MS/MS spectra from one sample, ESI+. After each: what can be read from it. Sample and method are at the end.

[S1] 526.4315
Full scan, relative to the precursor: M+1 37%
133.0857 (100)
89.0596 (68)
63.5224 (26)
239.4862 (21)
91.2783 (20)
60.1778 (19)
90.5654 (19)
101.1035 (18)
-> C27H60NO8+; most likely C27H56O8 as [M+NH4]+. No structure assigned. This scan alone may not settle the call. Confidence 0.83. Retention 419 s. Energy setting: 30.
Possible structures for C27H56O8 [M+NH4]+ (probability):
  CCCCCCCCCCCCCOCCOCCOCCOCCOCCOCCOCCO, p=0.21
  CCCCCCCCCCCC(C)OCCOCCOCCOCCOCCOCCOCCO (in silico), p=0.05
  other, p=0.74

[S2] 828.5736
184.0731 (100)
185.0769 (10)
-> Ion formula probably C45H83NO10P+. Confidence 0.53. The spectrum may be mixed. Retention 419 s. Energy setting: 30.
Annotated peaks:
  184.0731: C5H15NO4P+

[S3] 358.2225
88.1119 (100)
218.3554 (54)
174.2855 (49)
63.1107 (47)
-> Ion formula probably C18H32NO6+. This scan alone may not settle the call. Much of the strong signal is not assigned to this ion. The spectrum may be mixed. Retention 420 s. Energy setting: 30.

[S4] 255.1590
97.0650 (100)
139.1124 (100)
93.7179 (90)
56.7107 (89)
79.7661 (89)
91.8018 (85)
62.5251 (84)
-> Ion formula probably C14H23O4+. This scan alone may not settle the call. Much of the strong signal is not assigned to this ion. The spectrum may be mixed. Retention 420 s. Energy setting: 30.

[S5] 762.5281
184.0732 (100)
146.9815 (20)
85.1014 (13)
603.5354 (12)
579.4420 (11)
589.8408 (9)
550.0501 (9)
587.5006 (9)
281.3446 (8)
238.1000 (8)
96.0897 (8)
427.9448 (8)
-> Likely the lipid PS 34:1 (C40H76NO10P, [M+H]+). Confidence 0.84. The spectrum may be mixed. Retention 419 s. Energy setting: 30.
Annotated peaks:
  85.1014: C6H13+
  184.0732: C5H15NO4P+
  603.5354: C39H71O4+

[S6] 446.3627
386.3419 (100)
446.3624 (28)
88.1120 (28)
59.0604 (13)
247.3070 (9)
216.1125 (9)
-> Ion formula probably C28H48NO3+. Confidence 0.76. The spectrum may be mixed. Retention 419 s. Energy setting: 30.
Annotated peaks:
  88.1120: C5H14N+
  386.3419: C26H44NO+ loss of C2H4O2
  446.3624: C28H48NO3+ precursor

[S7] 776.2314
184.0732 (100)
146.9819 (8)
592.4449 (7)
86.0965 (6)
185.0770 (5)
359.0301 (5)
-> Reads as siloxane background ion. This scan alone may not settle the call. Confidence 0.93. The spectrum may be mixed. Retention 419 s. Energy setting: 30.

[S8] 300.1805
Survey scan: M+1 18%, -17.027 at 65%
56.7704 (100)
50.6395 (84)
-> Ion formula probably C15H26NO5+. This scan alone may not settle the call. Much of the strong signal is not assigned to this ion. Retention 420 s. Energy setting: 30.

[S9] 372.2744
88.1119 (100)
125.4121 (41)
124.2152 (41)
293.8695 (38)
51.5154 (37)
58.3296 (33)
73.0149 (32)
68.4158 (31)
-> Ion formula C20H38NO5+; adduct and structure open. This scan alone may not settle the call. Much of the strong signal is not assigned to this ion. The spectrum may be mixed. Retention 419 s. Energy setting: 30.

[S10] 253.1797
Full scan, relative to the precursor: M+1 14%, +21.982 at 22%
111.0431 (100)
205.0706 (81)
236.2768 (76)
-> Ion formula probably C15H25O3+. Much of the strong signal is not assigned to this ion. Retention 419 s. Energy setting: 30.

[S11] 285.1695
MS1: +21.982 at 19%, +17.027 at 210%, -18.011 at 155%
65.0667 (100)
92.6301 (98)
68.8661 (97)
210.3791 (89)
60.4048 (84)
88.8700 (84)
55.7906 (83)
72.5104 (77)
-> Ion formula probably C15H25O5+. This scan alone may not settle the call. Much of the strong signal is not assigned to this ion. Retention 420 s. Energy setting: 30.

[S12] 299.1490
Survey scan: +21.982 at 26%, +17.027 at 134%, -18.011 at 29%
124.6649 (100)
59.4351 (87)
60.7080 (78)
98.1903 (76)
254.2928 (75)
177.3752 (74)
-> Ion formula probably C15H23O6+. This ion alone may not settle the call. Much of the strong signal is not assigned to this ion. Retention 419 s. Energy setting: 30.

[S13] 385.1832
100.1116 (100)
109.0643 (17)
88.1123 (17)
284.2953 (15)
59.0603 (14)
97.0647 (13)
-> By mass alone: 109.0643 C7H9O+, 100.1116 C6H14N+, 97.0647 C6H9O+, 88.1123 C5H14N+, 59.0603 C2H7N2+. Formula candidates: C15H25N6O6+ 0.44. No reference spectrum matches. The spectrum may be mixed. Retention 419 s. Energy setting: 30.

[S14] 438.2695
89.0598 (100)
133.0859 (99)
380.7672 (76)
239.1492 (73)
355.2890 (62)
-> Ion formula probably C20H40NO9+. This spectrum alone may not be enough to confirm it. Confidence 0.80. The spectrum may be mixed. Retention 419 s. Energy setting: 30.
Annotated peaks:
  89.0598: C4H9O2+
  133.0859: C6H13O3+
  239.1492: C10H23O6+

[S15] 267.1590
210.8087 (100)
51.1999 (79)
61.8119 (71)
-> Ion formula probably C15H23O4+. This scan alone may not settle the call. Much of the strong signal is not assigned to this ion. The spectrum may be mixed. Retention 420 s. Energy setting: 30.

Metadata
Organism or sample type: Caenorhabditis elegans
Instrument: Thermo Orbitrap ID-X Tribrid
Study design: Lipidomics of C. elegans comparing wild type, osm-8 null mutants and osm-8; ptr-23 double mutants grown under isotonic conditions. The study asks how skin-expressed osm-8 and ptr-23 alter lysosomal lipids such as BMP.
Material: whole worms (day 1 adults)
Genotype: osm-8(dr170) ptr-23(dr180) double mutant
Medium: NGM plates with OP50, 51 mM NaCl
Time: day 1 adult
Method: positive mode lipidomics, C18
Dataset: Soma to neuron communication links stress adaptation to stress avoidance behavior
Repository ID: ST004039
